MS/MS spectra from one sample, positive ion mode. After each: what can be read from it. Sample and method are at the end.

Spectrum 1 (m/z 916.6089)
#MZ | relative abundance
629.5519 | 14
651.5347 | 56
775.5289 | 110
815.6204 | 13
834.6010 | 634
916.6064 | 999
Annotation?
Tentative composition C50H88NNaO10P+. This ion alone may not settle the call. Confidence 0.58. Observed at 7.1 min.

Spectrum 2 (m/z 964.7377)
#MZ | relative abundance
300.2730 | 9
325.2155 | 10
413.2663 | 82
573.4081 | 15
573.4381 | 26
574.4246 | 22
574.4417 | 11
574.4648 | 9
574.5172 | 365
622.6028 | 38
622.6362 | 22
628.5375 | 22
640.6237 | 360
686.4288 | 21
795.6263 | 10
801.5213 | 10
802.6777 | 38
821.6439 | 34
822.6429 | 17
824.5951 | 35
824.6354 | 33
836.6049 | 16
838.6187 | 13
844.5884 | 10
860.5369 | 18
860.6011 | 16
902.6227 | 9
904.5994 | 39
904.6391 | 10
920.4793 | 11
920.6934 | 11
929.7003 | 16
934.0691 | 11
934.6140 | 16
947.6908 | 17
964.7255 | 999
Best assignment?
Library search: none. No formula scored well. Neutral losses: C6H10O5 to 802.6777, C12H20O10 to 640.6237. Observed at 7.5 min.

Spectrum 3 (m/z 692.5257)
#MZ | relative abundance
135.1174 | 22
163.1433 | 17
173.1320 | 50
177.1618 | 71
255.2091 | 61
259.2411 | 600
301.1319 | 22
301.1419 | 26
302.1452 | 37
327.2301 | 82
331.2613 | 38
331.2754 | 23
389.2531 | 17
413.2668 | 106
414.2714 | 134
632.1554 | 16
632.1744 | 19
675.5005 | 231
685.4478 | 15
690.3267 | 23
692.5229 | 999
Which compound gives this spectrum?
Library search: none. Formula candidates: C37H75NO8P+ (score 0.67, explains 80%). Under C37H75NO8P+: fragments: 675.5005 C37H72O8P+, 413.2668 C19H42O7P+, 331.2613 C22H35O2+, 259.2411 C19H31+, 255.2091 C19H27+, 173.1320 C13H17+. Neutral losses: NH3 to 675.5005. Observed at 7.7 min.

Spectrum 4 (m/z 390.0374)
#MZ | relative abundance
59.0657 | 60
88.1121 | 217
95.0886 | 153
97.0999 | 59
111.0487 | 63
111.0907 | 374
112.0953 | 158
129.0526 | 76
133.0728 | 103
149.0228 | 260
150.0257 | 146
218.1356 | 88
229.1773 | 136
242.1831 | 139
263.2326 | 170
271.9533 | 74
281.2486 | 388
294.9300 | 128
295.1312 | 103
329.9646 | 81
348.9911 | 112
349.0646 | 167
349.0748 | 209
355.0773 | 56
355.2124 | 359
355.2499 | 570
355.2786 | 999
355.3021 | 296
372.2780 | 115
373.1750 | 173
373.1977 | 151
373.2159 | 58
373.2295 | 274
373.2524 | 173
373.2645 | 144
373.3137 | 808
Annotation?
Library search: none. No formula scored well. Small ions: 97.0999 C7H13+, 88.1121 C5H14N+. Observed at 8.4 min.

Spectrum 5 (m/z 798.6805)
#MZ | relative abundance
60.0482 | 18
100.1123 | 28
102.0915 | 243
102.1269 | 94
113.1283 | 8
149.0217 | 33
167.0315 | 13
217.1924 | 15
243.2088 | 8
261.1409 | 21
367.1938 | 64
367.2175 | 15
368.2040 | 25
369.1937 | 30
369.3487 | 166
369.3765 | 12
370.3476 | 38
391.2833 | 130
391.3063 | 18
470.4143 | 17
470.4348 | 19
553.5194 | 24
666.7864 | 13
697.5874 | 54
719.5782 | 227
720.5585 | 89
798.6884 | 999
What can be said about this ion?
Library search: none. No formula scored well. Small ions: 102.1269 C6H16N+, 100.1123 C6H14N+. Observed at 10.5 min.

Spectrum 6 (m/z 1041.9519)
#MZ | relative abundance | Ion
161.1311 | 8 | 
287.2702 | 7 | 
369.3517 | 307 | C27H45+
671.5660 | 7 | 
673.5906 | 77 | C42H77N2O4+
737.6924 | 8 | 
881.7610 | 7 | 
883.7595 | 20 | 
907.7732 | 12 | 
907.8081 | 7 | 
983.8105 | 9 | 
1038.5867 | 10 | 
1041.9370 | 999 | 
Which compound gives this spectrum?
Tentative composition C66H125N2O6+. This ion alone may not settle the call. Confidence 0.69. Observed at 10.7 min.

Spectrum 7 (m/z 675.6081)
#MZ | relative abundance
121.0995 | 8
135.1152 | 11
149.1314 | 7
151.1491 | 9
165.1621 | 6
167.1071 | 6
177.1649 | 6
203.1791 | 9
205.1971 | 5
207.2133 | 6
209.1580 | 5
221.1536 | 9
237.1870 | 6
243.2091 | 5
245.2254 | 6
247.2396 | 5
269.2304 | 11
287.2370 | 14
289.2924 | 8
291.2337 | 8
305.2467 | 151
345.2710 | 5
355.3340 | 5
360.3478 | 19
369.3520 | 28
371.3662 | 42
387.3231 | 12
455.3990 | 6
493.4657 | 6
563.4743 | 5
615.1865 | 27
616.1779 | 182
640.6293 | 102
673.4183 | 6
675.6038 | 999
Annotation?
Tentative composition C47H79O2+. This ion alone may not settle the call. Observed at 10.8 min.

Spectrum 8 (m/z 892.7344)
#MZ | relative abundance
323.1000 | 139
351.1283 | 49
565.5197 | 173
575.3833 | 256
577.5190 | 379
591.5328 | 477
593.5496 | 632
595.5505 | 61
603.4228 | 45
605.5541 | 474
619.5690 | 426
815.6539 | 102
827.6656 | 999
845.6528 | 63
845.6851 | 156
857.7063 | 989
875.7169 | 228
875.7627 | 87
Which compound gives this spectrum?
Tentative composition C55H99NNaO6+. This ion alone may not settle the call. Confidence 0.57. Observed at 10.9 min.

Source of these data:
Species: Mus musculus
Study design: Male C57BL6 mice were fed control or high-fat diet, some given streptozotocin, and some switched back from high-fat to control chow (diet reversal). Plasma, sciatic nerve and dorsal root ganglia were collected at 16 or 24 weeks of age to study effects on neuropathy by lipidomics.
Material: plasma
Time: 16 weeks of age
Strain: C57BL/6
Treatment: high-fat diet plus streptozotocin
Dataset: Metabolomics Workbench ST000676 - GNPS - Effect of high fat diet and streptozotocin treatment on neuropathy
Tags: Metabolomics Workbench, ST000676, MS analysis
MassIVE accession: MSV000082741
